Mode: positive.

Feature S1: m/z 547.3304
109.102 | 0.08 / 127.113 | 0.06 / 299.174 | 1.00 (C18H23N2O2+) / 300.181 | 0.50 (C13H24N4O4+•) / 379.300 | 0.13 (C27H39O+ (loss of C5H4N4O3)) / 397.310 | 0.44 / 398.314 | 0.09 / 415.322 | 0.20 / 422.252 | 0.05 / 468.369 | 0.06
Assignment: Ion C32H43N4O4+, likely [M+H]+ of C32H42N4O4; structure open. A better scan would help confirm this. Estimated probability 0.73. Retention 3.8 min.

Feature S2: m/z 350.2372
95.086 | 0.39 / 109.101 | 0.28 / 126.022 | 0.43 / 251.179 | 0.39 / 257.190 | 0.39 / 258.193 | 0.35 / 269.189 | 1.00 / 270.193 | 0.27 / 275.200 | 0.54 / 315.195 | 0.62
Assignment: By mass alone: 109.101 C8H13+, 95.086 C7H11+. Retention 3.9 min.

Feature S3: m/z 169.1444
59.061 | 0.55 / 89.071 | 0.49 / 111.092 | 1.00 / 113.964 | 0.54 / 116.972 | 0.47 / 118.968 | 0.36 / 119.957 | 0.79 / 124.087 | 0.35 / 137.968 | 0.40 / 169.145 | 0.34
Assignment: Composition C8H17N4+; not identified further. A better scan would help confirm this. Some main peaks are unassigned, so the spectrum may be mixed. Retention 7.8 min.

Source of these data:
Organism: Mus musculus
Acquired on: Q-Exactive
Preparation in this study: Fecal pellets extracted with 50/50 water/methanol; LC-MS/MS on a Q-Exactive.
Medium: high-fat diet
Treatment: intermittent hypoxia (IHH)
Cage: 1
Extract: 50/50 water/methanol
Setting: In chamber
Genotype: LDLR knockout
Material: feces
Time: collection 3
Dose: 8 weeks
Latitude and longitude as deposited: 32.84 N, 117.26 W
Study: Mouse Fecal Metabolites
